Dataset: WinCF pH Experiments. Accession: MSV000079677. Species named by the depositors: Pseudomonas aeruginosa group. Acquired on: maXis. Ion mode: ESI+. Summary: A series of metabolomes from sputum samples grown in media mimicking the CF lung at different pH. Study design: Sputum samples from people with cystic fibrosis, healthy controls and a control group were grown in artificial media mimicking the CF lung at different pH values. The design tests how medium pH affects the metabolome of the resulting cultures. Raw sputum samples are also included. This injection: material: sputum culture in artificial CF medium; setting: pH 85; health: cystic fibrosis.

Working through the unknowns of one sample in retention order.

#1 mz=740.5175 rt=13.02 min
164.0095 ... 1.000
740.5272 ... 0.309 "C39H76NNaO8P+ precursor"
184.0699 ... 0.279
145.9984 ... 0.236 "C2H6NNaO3P+"
120.9621 ... 0.206
671.6207 ... 0.188
670.6215 ... 0.183
576.5031 ... 0.181
670.5535 ... 0.176
230.1369 ... 0.153
737.7109 ... 0.153
510.5570 ... 0.148 "C34H72NO+"
219.1846 ... 0.146
166.0292 ... 0.141
344.2306 ... 0.141 "C16H36NNaO3P+"
737.6230 ... 0.141
165.0092 ... 0.138
539.6234 ... 0.138
133.0875 ... 0.136
575.5080 ... 0.136
593.3622 ... 0.136
600.4914 ... 0.136
617.5075 ... 0.136 "C37H70NaO5+"
738.6394 ... 0.136
641.5300 ... 0.133
231.1321 ... 0.131
264.2746 ... 0.131
718.7761 ... 0.131
ID: Tentatively the lipid PE 34:1 (C39H76NO8P, [M+Na]+). Another ion of the same compound would help confirm this.

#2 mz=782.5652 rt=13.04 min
184.0728 ... 1.000 "C5H15NO4P+"
723.4920 ... 0.307 "C41H72O8P+ loss of C3H9N"
276.1613 ... 0.257
782.5686 ... 0.254 "C44H81NO8P+ precursor"
522.6025 ... 0.191
272.1451 ... 0.168
146.9807 ... 0.152
274.1789 ... 0.149 "C17H24NO2+"
725.5150 ... 0.140
643.5282 ... 0.136 "C41H71O5+"
578.5242 ... 0.125 "C33H73NO4P+"
726.5615 ... 0.125
275.1613 ... 0.119
600.5005 ... 0.119 "C38H66NO4+"
780.6505 ... 0.118
261.1626 ... 0.108
780.5399 ... 0.108
724.5118 ... 0.107
164.9936 ... 0.105 "C4H6O5P+"
185.0770 ... 0.105
481.4014 ... 0.103
113.0700 ... 0.102
231.1292 ... 0.102
552.5508 ... 0.102 "C39H70N+"
599.5074 ... 0.099
671.6252 ... 0.096
644.5229 ... 0.094 "C40H70NO5+"
341.3126 ... 0.092
ID: Probably PC 36:4, C44H80NO8P, as [M+H]+. A better scan would help confirm this.

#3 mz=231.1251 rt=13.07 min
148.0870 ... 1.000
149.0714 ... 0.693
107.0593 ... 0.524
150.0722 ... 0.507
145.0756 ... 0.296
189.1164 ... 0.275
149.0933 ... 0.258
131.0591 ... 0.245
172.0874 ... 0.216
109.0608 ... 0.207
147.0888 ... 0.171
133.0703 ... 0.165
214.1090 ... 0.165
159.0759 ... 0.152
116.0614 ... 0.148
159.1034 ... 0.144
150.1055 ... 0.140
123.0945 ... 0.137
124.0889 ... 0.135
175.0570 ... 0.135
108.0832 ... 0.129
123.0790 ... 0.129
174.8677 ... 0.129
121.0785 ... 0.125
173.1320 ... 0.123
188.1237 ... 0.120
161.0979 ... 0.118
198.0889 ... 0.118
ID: Best ion formula, uncertain: C12H15N4O+. The call may need more than this one scan.
